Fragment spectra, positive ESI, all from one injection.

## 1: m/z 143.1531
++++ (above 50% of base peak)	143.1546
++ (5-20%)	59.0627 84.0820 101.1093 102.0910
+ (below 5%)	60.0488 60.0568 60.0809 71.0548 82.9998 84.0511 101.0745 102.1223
Tentative composition C8H19N2+. This scan alone may not settle the call. Retention 0.1 min.

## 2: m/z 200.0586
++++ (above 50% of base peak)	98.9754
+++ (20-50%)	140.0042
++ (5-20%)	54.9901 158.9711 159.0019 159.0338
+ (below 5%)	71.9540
Probably not a sample metabolite as such: calcium adduct ion, CaC7H14NO3+. Estimated probability 0.58. Retention 0.1 min.

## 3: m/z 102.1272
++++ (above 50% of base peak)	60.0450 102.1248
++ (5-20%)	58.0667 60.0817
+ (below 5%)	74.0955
Low-mass fragments fit 60.0817 C3H10N+. Retention 0.1 min.

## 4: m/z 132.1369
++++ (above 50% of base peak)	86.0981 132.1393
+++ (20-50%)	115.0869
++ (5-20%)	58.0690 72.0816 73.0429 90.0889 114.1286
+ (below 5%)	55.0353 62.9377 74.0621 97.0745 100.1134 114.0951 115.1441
Low-mass fragments fit 72.0816 C4H10N+. Retention 0.1 min.

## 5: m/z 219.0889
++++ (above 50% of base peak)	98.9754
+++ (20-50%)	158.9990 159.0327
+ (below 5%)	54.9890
Likely metal adduct ion. Estimated probability 0.71. Retention 0.1 min.

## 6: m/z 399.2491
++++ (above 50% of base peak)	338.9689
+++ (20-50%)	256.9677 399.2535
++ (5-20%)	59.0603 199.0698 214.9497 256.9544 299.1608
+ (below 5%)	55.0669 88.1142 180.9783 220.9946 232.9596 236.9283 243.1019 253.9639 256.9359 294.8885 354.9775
Composition C18H40O7P+; not identified further. This scan alone may not settle the call. Much of the strong signal is not assigned to this ion. Retention 0.2 min.

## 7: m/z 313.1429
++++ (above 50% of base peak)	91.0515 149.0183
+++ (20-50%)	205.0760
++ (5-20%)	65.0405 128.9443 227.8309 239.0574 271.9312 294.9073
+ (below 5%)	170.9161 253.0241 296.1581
Tentative composition C19H21O4+. Much of the strong signal is not assigned to this ion. Retention 0.2 min.

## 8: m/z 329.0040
++++ (above 50% of base peak)	98.9853 250.9915 253.0000 329.0079
+++ (20-50%)	174.9956 176.9874
++ (5-20%)	162.9243 176.9948 180.9276 284.8369
+ (below 5%)	118.9399 310.9021 312.1601
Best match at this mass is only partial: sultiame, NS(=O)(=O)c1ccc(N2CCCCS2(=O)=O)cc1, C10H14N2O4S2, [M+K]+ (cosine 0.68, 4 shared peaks). Retention 0.2 min.

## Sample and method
Run type: pooled QC
Method: positive ion mode
Study: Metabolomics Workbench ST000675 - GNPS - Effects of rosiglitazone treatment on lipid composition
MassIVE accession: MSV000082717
